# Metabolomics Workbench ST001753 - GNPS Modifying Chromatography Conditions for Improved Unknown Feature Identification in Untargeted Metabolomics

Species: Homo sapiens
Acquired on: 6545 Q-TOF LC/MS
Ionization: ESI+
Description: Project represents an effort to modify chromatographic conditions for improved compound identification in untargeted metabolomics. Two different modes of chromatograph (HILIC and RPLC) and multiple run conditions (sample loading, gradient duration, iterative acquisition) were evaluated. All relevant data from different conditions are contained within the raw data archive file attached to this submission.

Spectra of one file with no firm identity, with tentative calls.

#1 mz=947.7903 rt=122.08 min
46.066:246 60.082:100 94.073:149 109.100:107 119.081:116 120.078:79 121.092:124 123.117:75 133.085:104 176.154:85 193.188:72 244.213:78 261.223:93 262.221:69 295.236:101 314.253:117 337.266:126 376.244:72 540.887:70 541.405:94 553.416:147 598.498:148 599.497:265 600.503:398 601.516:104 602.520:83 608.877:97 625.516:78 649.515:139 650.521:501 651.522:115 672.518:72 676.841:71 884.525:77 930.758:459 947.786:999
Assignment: By mass alone: 123.117 C9H15+, 119.081 C4H11N2O2+, 109.100 C8H13+. Formula: undetermined. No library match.

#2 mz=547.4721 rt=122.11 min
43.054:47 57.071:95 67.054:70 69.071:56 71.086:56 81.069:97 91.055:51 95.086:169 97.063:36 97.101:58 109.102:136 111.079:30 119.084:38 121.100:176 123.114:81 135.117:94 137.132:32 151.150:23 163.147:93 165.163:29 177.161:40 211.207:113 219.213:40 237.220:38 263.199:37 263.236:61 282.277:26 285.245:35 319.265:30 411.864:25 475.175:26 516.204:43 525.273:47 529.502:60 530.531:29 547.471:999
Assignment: Ion formula probably C35H63O4+.

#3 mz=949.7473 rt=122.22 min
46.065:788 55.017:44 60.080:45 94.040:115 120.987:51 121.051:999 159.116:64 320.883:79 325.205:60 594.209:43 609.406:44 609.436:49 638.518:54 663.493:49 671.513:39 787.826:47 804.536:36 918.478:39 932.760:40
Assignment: By mass alone: 159.116 C12H15+, 94.040 C4H4N3+, 46.065 C2H8N+. Formula: undetermined. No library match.
